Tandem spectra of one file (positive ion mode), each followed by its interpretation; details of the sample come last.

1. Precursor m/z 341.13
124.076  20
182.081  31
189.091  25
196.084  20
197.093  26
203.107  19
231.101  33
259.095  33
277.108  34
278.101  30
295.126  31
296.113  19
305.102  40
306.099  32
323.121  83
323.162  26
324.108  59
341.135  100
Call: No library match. No formula scored well. Low-mass fragments fit 124.076 C7H10NO+. Retention time: 171 s.

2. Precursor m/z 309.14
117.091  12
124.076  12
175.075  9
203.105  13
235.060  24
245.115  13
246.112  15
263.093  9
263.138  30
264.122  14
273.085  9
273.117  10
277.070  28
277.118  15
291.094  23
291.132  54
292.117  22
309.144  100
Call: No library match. No formula scored well. Retention time: 215 s.

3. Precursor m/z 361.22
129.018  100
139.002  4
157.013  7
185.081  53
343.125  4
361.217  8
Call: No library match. No formula scored well. Low-mass fragments fit 157.013 C6H5O5+, 129.018 C5H5O4+. Retention time: 168 s.

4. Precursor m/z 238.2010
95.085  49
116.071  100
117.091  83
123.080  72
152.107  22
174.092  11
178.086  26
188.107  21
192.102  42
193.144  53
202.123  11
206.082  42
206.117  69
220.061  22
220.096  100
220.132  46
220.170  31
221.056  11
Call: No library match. No formula scored well. Retention time: 204 s.

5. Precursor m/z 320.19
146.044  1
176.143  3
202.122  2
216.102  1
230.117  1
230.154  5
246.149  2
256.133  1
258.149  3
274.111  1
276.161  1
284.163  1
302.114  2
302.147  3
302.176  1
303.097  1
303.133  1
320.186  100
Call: Reads as calcium adduct ion (CaC14H33N2OCl+). Retention time: 165 s.

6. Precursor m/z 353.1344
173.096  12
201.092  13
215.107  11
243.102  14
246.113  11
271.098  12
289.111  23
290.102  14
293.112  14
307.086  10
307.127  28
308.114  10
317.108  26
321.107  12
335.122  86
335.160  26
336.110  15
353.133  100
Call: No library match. No formula scored well. Retention time: 164 s.

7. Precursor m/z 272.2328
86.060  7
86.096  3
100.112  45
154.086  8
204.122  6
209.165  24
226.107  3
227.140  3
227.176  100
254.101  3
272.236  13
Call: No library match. No formula scored well. Low-mass fragments fit 100.112 C6H14N+, 86.060 C4H8NO+. Retention time: 183 s.

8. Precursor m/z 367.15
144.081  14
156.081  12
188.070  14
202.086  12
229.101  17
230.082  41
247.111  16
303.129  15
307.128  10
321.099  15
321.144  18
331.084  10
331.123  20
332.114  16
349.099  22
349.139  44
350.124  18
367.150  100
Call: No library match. No formula scored well. Low-mass fragments fit 156.081 C11H10N+, 144.081 C10H10N+. Retention time: 175 s.

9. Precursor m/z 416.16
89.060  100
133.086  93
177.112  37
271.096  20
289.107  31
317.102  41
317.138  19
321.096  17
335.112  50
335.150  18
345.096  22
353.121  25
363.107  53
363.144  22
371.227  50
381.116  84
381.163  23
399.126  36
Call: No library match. No formula scored well. Low-mass fragments fit 133.086 C6H13O3+, 89.060 C4H9O2+. Retention time: 213 s.

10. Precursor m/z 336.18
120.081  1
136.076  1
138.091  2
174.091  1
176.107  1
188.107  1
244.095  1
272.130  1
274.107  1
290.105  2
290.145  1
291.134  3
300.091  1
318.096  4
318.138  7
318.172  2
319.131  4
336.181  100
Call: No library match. No formula scored well. Low-mass fragments fit 138.091 C8H12NO+, 136.076 C8H10NO+, 120.081 C8H10N+. Retention time: 175 s.

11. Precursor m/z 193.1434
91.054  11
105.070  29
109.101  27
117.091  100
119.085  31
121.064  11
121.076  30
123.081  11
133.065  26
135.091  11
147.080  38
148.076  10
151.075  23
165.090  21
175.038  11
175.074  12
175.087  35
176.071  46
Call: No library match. No formula scored well. Low-mass fragments fit 135.091 C8H11N2+, 121.076 C7H9N2+, 117.091 C6H13O2+. Retention time: 213 s.

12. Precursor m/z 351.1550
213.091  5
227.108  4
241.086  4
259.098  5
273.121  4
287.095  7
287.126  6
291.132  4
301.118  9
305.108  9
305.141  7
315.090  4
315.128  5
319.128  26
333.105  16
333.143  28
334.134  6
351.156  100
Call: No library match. No formula scored well. Retention time: 180 s.

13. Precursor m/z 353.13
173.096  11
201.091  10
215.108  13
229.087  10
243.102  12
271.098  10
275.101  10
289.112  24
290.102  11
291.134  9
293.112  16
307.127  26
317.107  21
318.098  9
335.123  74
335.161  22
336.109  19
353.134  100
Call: Reads as metal adduct ion. Retention time: 170 s.

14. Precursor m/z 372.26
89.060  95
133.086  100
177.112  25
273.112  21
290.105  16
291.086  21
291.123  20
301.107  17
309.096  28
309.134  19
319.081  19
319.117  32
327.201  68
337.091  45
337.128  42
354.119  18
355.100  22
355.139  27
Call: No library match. No formula scored well. Low-mass fragments fit 133.086 C6H13O3+, 89.060 C4H9O2+. Retention time: 197 s.

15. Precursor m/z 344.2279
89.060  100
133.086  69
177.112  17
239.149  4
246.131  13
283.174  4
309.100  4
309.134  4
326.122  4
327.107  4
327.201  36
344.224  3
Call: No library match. No formula scored well. Low-mass fragments fit 133.086 C6H13O3+, 89.060 C4H9O2+. Retention time: 193 s.

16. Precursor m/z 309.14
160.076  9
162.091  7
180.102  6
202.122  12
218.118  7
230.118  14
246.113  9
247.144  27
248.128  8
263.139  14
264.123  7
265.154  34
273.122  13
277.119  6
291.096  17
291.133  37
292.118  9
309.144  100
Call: Reads as metal adduct ion. Retention time: 190 s.

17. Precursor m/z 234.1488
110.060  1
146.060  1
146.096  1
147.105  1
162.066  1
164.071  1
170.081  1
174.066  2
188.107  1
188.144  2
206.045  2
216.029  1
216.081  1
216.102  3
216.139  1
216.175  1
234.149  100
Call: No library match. No formula scored well. Low-mass fragments fit 146.096 C10H12N+, 110.060 C6H8NO+. Retention time: 165 s.

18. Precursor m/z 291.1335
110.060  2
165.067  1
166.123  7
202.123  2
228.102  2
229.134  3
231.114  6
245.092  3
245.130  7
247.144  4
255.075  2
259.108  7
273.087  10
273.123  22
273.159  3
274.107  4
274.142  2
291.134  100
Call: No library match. No formula scored well. Low-mass fragments fit 166.123 C10H16NO+, 110.060 C6H8NO+. Retention time: 170 s.

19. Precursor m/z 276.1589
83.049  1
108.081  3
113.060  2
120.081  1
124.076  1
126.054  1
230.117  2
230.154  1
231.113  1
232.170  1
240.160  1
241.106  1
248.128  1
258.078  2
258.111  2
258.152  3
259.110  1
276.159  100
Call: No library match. No formula scored well. Low-mass fragments fit 124.076 C7H10NO+, 120.081 C8H10N+, 113.060 C6H9O2+, 108.081 C7H10N+, 83.049 C5H7O+. Retention time: 167 s.

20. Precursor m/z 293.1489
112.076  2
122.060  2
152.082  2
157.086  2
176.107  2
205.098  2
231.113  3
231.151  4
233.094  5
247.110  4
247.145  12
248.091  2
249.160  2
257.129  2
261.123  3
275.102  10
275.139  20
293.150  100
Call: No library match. No formula scored well. Low-mass fragments fit 157.086 C8H13O3+, 122.060 C7H8NO+, 112.076 C6H10NO+. Retention time: 168 s.

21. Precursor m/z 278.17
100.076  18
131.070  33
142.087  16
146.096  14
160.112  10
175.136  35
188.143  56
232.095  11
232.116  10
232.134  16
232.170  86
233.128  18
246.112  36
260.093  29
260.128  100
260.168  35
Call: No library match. No formula scored well. Low-mass fragments fit 160.112 C11H14N+, 142.087 C7H12NO2+, 131.070 C6H11O3+, 100.076 C5H10NO+. Retention time: 213 s.

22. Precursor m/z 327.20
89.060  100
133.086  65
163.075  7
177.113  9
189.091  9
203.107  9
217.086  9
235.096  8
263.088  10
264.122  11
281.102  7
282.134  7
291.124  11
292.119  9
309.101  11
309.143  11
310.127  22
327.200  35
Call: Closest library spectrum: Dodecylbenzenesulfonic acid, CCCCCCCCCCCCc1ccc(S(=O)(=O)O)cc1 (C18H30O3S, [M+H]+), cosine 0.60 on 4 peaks; too weak to name it. No formula scored well. Low-mass fragments fit 133.086 C6H13O3+, 89.060 C4H9O2+. Retention time: 195 s.

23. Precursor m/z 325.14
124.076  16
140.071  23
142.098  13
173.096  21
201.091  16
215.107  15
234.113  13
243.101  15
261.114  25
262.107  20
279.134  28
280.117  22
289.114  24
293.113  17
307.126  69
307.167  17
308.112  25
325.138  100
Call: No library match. No formula scored well. Low-mass fragments fit 142.098 C6H12N3O+, 140.071 C7H10NO2+, 124.076 C7H10NO+. Retention time: 206 s.

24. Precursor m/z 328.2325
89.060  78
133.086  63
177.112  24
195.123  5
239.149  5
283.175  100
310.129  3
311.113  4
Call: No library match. No formula scored well. Low-mass fragments fit 89.060 C4H9O2+. Retention time: 180 s.

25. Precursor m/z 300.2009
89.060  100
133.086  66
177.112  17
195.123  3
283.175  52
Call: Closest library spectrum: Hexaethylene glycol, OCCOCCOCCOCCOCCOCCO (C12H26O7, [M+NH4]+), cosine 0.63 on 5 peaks; too weak to name it. No formula scored well. Low-mass fragments fit 89.060 C4H9O2+. Retention time: 174 s.

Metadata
Source given for the study: environmental samples
Acquired on: Q Exactive
Preparation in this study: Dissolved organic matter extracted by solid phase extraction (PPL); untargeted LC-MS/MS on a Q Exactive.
This injection: setting: coral reef incubation experiment; material: coral reef dissolved organic matter (PPL extract); extract: solid phase extraction PPL
Project: Coral reef DOM - REACTOME Hawaii 2017
Keywords: Coral, Incubation, Marine DOM
MassIVE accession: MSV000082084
